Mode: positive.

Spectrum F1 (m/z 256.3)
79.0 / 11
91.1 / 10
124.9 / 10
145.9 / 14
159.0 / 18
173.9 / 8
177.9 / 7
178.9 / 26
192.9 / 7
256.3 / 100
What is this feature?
Tentative composition C16H34NO+. A better scan would help confirm this. It comes off at 4.9 min.

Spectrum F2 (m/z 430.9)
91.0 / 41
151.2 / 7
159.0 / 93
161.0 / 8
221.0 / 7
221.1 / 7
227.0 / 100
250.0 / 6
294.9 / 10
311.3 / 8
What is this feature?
Likely inorganic or metal-containing ion. It comes off at 7.6 min.

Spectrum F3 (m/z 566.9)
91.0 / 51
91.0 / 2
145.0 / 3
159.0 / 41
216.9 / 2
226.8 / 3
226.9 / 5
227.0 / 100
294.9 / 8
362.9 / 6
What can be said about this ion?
Likely inorganic or metal-containing ion. It comes off at 7.7 min.

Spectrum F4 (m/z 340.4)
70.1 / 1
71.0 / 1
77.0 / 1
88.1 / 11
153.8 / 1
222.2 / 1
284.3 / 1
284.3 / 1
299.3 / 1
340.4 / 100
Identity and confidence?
Tentative composition C22H46NO+. A better scan would help confirm this. It comes off at 5.5 min.

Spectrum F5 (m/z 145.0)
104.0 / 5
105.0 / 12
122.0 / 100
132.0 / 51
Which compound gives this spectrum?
Likely inorganic or metal-containing ion. A better scan would help confirm this. It comes off at 6.9 min.

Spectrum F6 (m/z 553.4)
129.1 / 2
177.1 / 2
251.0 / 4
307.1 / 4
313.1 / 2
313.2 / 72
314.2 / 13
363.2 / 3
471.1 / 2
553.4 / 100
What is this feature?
Tentative composition C30H58NaO5S+. It comes off at 5.8 min.
Chance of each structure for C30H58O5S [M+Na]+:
  Didodecyl 3,3'-sulphinylbispropionate, CCCCCCCCCCCCOC(=O)CC[S+]([O-])CCC(=O)OCCCCCCCCCCCC 37%
  other 63%

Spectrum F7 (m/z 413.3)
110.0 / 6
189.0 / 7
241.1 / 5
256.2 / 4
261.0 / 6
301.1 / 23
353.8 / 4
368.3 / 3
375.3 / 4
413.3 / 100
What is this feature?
[M+Na]+ of C24H38O4; a weak lead is Diisooctyl phthalate, CC(C)CCCCCOC(=O)c1ccccc1C(=O)OCCCCCC(C)C or something close to it. It comes off at 5.2 min.

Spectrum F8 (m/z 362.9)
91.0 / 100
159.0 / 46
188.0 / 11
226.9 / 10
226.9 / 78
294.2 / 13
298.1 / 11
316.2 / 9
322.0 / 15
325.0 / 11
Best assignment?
Likely inorganic or metal-containing ion. It comes off at 7.2 min.

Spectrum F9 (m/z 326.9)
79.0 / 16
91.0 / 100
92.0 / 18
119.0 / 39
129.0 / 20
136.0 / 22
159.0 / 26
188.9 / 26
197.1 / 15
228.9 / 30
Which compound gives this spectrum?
Probably not a sample metabolite as such: salt cluster ion, C2H6O6Cl2Na4K+. A better scan would help confirm this. It comes off at 6.8 min.

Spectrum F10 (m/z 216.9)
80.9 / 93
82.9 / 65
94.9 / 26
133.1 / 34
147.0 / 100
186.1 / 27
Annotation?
Tentative composition C5H4Cl3O3+. It comes off at 6.6 min.

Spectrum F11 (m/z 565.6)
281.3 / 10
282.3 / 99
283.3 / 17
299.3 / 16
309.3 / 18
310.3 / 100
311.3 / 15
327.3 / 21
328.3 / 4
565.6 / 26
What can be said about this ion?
[M+H]+ of C36H72N2O2; probably N-[2-(hexadecanoylamino)ethyl]octadecanamide, CCCCCCCCCCCCCCCCCC(=O)NCCNC(=O)CCCCCCCCCCCCCCC or a near isomer. It comes off at 5.6 min.
Chance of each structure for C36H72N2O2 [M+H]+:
  N-[2-(hexadecanoylamino)ethyl]octadecanamide, CCCCCCCCCCCCCCCCCC(=O)NCCNC(=O)CCCCCCCCCCCCCCC 73%
  other 27%

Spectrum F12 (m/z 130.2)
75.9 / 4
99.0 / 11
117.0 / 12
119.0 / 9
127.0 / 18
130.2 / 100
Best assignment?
Tentative composition C8H20N+. It comes off at 6.8 min.

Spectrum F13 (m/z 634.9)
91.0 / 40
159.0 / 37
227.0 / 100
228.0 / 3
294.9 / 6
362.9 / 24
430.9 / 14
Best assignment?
Likely inorganic or metal-containing ion. It comes off at 7.8 min.

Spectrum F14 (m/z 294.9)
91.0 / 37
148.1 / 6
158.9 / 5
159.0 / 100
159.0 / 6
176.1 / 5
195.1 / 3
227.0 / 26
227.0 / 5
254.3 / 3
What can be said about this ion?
Probably not a sample metabolite as such: salt cluster ion, C4O4F6Na3+. It comes off at 7.7 min.

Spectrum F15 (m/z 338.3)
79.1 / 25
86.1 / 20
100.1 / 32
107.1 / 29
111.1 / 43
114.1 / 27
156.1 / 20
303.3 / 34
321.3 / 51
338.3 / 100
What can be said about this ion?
Tentative composition C22H44NO+. It comes off at 5.3 min.

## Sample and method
Instrument: Maxis II HD Bruker q-TOF
Run type: standard
Study: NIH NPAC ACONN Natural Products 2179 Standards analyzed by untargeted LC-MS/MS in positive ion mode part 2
